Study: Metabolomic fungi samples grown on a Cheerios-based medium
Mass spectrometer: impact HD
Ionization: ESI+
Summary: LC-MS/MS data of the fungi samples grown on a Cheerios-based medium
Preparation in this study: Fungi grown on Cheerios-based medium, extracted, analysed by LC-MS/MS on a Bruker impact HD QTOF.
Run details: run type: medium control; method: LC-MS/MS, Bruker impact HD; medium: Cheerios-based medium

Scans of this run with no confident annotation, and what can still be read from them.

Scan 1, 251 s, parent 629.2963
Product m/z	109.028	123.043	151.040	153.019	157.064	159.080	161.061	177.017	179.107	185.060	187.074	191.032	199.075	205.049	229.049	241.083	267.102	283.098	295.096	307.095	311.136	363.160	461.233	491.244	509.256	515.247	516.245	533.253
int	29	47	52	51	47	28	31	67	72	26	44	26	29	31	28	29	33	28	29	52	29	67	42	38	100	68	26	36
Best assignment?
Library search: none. Ranked ion formulas (unconfirmed): C34H45O11+ (score 0.35, explains 96%).

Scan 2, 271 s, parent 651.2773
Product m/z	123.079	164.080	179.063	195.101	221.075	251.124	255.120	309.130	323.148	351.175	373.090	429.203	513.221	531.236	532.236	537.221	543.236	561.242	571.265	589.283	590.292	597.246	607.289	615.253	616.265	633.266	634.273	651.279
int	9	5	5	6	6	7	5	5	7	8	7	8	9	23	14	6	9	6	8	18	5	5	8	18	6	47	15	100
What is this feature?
Ion formula probably C34H44NaO11+.
Fragment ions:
  251.124: C12H20NaO4+
  309.130: C14H22NaO6+
  513.221: C30H34NaO6+
  571.265: C33H40NaO7+ (CH4O4 lost)
  607.289: C33H44NaO9+ (CO2 lost)
  633.266: C34H42NaO10+ (H2O lost)
  651.279: precursor

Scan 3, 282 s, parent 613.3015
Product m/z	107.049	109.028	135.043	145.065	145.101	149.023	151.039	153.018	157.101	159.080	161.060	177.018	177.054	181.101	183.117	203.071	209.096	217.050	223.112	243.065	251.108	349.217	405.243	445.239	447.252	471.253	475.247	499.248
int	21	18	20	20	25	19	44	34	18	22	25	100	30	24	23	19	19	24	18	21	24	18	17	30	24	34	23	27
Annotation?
Ion formula probably C34H45O10+.
Fragment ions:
  107.049: C7H7O+
  109.028: C6H5O2+
  135.043: C8H7O2+
  145.065: C10H9O+
  145.101: C11H13+
  149.023: C8H5O3+
  151.039: C8H7O3+
  153.018: C7H5O4+
  157.101: C12H13+
  159.080: C11H11O+
  161.060: C10H9O2+
  177.018: C9H5O4+
  177.054: C10H9O3+
  181.101: C14H13+
  183.117: C14H15+
  203.071: C12H11O3+
  209.096: C15H13O+
  217.050: C12H9O4+
  223.112: C16H15O+
  243.065: C14H11O4+
  349.217: C24H29O2+
  405.243: C27H33O3+
  447.252: C29H35O4+
  471.253: C31H35O4+
  475.247: C30H35O5+
  499.248: C32H35O5+

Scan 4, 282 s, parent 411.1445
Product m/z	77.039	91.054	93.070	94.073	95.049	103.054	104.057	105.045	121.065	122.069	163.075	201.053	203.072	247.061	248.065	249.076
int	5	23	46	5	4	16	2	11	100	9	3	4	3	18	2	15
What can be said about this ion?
Tentatively Epicocconone, CC=CC=CC=CC(=O)C=C(O)C1=C2C=C3CC(CO)OC=C3C(=O)C2(C)OC1=O (C23H22O7, [M+H]+).
Ranked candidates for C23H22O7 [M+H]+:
  Epicocconone, CC=CC=CC=CC(=O)C=C(O)C1=C2C=C3CC(CO)OC=C3C(=O)C2(C)OC1=O (0.65)
  other (0.35)
Fragment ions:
  77.039: C6H5+
  91.054: C7H7+
  93.070: C7H9+
  95.049: C6H7O+
  103.054: C8H7+
  201.053: C12H9O3+
  247.061: C13H11O5+
  249.076: C13H13O5+

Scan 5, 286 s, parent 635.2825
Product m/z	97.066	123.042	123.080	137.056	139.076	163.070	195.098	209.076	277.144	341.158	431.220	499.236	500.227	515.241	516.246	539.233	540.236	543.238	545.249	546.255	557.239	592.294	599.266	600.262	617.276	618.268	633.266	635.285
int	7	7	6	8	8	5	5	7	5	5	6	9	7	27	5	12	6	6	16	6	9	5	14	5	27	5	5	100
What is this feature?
Ion formula probably C34H44NaO10+.
Fragment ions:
  97.066: C6H9O+
  139.076: C8H11O2+
  277.144: C16H21O4+
  557.239: C30H37O10+ (C4H7Na lost)
  635.285: precursor

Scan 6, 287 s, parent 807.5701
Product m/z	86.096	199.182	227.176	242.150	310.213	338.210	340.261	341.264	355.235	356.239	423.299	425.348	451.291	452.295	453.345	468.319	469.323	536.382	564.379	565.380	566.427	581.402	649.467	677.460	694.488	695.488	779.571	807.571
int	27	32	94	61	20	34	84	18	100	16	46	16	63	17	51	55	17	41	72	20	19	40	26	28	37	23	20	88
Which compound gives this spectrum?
Ion formula probably C41H75N8O8+. Class: Carboxylic acids and derivatives.
Ranked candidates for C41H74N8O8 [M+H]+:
  CCC(C)C1NC(=O)C(CC(C)C)NC(=O)C(CC(C)C)NC(=O)C(CC(C)C)NC(=O)C(CCC(N)=O)NC(=O)C(CC(C)C)NC(=O)C(C(C)CC)NC1=O (in silico) (0.11)
  other (0.89)
Fragment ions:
  86.096: C5H12N+
  199.182: C11H23N2O+
  227.176: C12H23N2O2+
  242.150: C11H20N3O3+
  425.348: C23H45N4O3+
  451.291: C23H39N4O5+
  536.382: C28H50N5O5+
  564.379: C29H50N5O6+
  779.571: C40H75N8O7+ (CO lost)
  807.571: precursor

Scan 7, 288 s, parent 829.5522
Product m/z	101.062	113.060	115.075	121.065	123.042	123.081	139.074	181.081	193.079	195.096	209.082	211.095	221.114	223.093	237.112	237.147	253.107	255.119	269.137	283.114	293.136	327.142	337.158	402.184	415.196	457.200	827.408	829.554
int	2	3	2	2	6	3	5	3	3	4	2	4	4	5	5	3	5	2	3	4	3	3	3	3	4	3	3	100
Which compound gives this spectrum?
Ion formula probably C41H74N8NaO8+. Another ion of the same compound would help confirm this.
Fragment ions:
  113.060: C6H9O2+
  115.075: C6H11O2+
  829.554: precursor
